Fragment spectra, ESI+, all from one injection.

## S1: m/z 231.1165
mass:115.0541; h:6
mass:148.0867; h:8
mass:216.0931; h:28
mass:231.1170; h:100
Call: Tentative composition C18H15+. Confidence 0.83. tR 444 s.
Assigned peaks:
- 115.0541 C9H7+
- 216.0931 C17H12+•
- 231.1170 precursor

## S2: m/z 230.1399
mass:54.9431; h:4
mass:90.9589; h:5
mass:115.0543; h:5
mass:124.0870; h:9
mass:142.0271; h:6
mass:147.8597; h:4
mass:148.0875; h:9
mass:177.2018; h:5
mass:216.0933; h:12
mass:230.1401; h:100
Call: Tentative composition C12H16N5+. This scan alone may not settle the call. tR 444 s.

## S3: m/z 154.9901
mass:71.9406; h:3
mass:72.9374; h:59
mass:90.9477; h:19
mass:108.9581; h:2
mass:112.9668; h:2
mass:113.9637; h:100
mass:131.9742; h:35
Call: Reads as inorganic or metal-containing ion. Confidence 0.80. tR 455 s.

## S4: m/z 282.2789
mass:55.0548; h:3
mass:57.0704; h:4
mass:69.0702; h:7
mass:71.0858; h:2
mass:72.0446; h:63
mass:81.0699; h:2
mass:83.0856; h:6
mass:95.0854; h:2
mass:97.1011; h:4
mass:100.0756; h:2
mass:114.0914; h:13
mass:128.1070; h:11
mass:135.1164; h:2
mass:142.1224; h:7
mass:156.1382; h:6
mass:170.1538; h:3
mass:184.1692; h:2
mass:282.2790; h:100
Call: Tentatively the lipid FA 16:1 amide of dimethylamine (C18H35NO, [M+H]+). Confidence 0.60. tR 474 s.
Assigned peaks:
- 55.0548 C4H7+
- 57.0704 C4H9+
- 69.0702 C5H9+
- 72.0446 C3H6NO+
- 83.0856 C6H11+
- 97.1011 C7H13+
- 114.0914 C6H12NO+
- 128.1070 C7H14NO+
- 142.1224 C8H16NO+
- 156.1382 C9H18NO+
- 170.1538 C10H20NO+
- 282.2790 precursor

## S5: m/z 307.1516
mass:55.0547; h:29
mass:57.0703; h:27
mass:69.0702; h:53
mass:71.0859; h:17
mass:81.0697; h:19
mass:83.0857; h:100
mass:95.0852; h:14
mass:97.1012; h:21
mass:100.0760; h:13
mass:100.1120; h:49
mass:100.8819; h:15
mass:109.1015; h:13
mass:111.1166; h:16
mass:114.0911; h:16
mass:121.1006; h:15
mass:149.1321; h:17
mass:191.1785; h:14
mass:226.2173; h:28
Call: Tentative composition C15H24NaO5+. The call may need more than this one scan. Confidence 0.81. tR 466 s.
Assigned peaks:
- 55.0547 C4H7+
- 57.0703 C4H9+
- 69.0702 C5H9+
- 71.0859 C5H11+
- 81.0697 C6H9+
- 83.0857 C6H11+
- 95.0852 C7H11+
- 97.1012 C7H13+
- 109.1015 C8H13+
- 111.1166 C8H15+
- 121.1006 C9H13+
- 149.1321 C11H17+

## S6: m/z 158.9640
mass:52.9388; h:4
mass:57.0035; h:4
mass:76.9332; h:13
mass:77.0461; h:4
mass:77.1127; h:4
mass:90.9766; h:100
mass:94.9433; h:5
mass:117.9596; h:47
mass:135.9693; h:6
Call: Reads as inorganic or metal-containing ion. Confidence 0.80. tR 456 s.

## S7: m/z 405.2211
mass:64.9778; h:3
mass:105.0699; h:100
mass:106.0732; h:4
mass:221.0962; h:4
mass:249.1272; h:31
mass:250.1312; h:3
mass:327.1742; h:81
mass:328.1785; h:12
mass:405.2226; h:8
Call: Tentative composition C30H29O+. Confidence 0.67. tR 448 s.
Assigned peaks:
- 105.0699 C8H9+
- 249.1272 C18H17O+
- 327.1742 C24H23O+ (C6H6 lost)
- 405.2226 precursor

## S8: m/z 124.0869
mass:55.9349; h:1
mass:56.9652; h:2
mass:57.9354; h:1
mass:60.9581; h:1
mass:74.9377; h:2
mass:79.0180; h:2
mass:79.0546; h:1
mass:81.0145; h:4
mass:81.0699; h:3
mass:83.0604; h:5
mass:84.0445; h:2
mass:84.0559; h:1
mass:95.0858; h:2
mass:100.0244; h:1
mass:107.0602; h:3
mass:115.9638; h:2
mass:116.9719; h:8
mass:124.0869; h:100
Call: Ion formula C6H10N3+; adduct and structure open. tR 445 s.

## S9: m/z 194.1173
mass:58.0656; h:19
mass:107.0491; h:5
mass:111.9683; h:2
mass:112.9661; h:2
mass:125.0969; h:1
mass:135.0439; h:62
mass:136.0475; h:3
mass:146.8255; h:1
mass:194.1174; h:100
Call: [M]+ of C11H16NO2; best candidate, uncertain: (4-carboxyphenyl)methyl-trimethylazanium, C[N+](C)(C)Cc1ccc(C(=O)O)cc1. Confidence 0.58. tR 472 s.
Ranked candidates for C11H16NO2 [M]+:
- (4-carboxyphenyl)methyl-trimethylazanium, C[N+](C)(C)Cc1ccc(C(=O)O)cc1, p=58%
- (3-carboxyphenyl)methyl-trimethylazanium, C[N+](C)(C)Cc1cccc(C(=O)O)c1, p=6%
- none of these, p=36%
Assigned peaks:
- 58.0656 C3H8N+
- 107.0491 C7H7O+ (C4H9NO lost)
- 135.0439 C8H7O2+ (C3H9N lost)
- 194.1174 precursor

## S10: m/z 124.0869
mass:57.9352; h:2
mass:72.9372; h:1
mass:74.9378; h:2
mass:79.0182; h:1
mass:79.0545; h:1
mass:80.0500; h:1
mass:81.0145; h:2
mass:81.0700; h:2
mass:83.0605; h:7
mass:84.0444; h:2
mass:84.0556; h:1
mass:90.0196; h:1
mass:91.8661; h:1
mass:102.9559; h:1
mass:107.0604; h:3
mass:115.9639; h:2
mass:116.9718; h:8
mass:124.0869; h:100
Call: Ion formula C6H10N3+; adduct and structure open. tR 475 s.

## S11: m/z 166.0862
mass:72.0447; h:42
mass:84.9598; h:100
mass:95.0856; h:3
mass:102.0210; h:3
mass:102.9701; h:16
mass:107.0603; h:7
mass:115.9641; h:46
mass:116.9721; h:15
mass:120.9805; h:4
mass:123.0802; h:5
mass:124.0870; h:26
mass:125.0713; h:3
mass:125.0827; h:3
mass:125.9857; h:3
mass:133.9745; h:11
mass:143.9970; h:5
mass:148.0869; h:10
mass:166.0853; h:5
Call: Tentative composition C9H12NO2+. Much of the strong signal is not assigned to this ion. tR 454 s.

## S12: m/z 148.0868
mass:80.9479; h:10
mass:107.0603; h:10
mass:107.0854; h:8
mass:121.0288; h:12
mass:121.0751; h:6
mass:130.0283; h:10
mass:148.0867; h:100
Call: Tentative composition C8H10N3+. Another ion of the same compound would help confirm this. tR 475 s.

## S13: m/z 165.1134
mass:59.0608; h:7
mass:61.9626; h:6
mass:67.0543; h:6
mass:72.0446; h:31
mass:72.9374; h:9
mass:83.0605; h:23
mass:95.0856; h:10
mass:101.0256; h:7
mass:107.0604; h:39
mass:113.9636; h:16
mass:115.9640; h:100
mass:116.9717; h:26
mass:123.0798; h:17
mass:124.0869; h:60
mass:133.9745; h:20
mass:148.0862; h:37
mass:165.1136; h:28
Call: Tentative composition C8H13N4+. tR 457 s.

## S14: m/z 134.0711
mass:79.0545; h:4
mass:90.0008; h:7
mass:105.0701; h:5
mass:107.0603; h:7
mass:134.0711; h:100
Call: C7H8N3+; most likely C7H7N3 as [M+H]+. No structure assigned. tR 475 s.

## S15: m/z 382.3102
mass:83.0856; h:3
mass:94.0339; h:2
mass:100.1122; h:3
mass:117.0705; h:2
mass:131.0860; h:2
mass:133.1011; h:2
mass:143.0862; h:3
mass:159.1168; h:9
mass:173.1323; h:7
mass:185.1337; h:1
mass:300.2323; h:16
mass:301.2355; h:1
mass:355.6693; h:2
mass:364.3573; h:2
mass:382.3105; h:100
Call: [M+H]+ of C26H39NO; a weak lead is CC(C)c1ccc2c(c1)CCC1C(C)(C(=O)NC3CCCCC3)CCCC21C or something close to it. Likely class: Prenol lipids. Confidence 0.52. tR 472 s.
Ranked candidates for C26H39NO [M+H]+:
- CC(C)c1ccc2c(c1)CCC1C(C)(C(=O)NC3CCCCC3)CCCC21C, p=37%
- C=C1CC23CCC4C(C)(C(=O)NC5CCCCC5)CCCC4(C)C2=CCC1C3, p=12%
- none of these, p=51%
Assigned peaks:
- 83.0856 C6H11+
- 100.1122 C6H14N+
- 117.0705 C9H9+
- 131.0860 C10H11+
- 133.1011 C10H13+
- 143.0862 C11H11+
- 159.1168 C12H15+
- 173.1323 C13H17+
- 300.2323 C20H30NO+ (C6H10 lost)
- 382.3105 precursor

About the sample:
Source: Marinobacter
Mass spectrometer: Q Exactive
Study design: Small molecules were examined in the inhibitory zone of Marinobacter cultures. Cultures appear to be grown with and without 3 mM iron, with A and B series replicates, and compared by LC-MS/MS.
Preparation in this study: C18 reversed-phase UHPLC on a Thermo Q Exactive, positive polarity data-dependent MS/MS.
Study: Bacterial inhibitory zone exp 20190118
MassIVE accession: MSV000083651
